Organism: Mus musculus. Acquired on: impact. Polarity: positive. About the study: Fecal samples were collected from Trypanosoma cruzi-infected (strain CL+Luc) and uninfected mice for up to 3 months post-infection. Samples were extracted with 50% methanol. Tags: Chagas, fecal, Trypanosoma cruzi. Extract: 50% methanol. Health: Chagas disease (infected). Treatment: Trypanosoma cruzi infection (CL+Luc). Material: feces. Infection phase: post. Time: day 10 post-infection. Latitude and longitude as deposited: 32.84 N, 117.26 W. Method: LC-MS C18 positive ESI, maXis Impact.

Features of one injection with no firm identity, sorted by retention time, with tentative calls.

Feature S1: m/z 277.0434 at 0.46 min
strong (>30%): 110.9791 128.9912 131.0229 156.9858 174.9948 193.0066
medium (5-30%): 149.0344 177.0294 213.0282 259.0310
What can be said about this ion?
Precursor loses CH2O2 + H2O to 213.0282. Formula: undetermined. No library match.

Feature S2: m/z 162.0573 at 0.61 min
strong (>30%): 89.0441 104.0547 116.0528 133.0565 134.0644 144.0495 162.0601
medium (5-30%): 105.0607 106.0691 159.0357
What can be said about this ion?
Best ion formula, uncertain: C9H8NO2+. May be an in-source fragment. Some main peaks are unassigned, so the spectrum may be mixed.

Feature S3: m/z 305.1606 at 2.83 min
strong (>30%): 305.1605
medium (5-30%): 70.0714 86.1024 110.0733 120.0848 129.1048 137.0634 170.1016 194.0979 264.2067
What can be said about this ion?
Formula: undetermined. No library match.

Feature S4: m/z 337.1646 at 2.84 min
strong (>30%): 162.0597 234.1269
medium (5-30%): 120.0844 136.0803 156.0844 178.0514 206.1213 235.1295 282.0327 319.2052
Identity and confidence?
Best ion formula, uncertain: C14H21N6O4+. Another ion of the same compound would help confirm this.
Peak formulas, by exact mass: 178.0514 C9H8NO3+ loss of C5H13N5O | 234.1269 C12H16N3O2+ loss of C2H5N3O2

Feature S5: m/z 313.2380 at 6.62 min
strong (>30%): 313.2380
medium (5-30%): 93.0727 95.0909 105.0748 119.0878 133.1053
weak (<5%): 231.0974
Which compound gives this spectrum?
Best ion formula, uncertain: C18H33O4+. The call may need more than this one scan.

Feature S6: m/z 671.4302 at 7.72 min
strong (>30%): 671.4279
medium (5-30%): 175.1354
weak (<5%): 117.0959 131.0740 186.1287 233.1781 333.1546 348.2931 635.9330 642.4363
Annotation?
Formula: undetermined. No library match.

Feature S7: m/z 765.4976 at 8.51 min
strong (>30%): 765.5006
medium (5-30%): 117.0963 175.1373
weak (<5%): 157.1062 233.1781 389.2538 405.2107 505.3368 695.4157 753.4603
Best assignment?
Formula: undetermined. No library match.

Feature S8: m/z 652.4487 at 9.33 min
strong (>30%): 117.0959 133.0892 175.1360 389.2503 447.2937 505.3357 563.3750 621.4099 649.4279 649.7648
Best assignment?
Precursor loses CH5N to 621.4099. Formula: undetermined. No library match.

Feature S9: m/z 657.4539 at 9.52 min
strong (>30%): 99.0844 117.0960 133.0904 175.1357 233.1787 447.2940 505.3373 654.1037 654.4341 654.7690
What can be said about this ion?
Best ion formula, uncertain: C34H66NaO10+. The call may need more than this one scan. Some main peaks are unassigned, so the spectrum may be mixed.
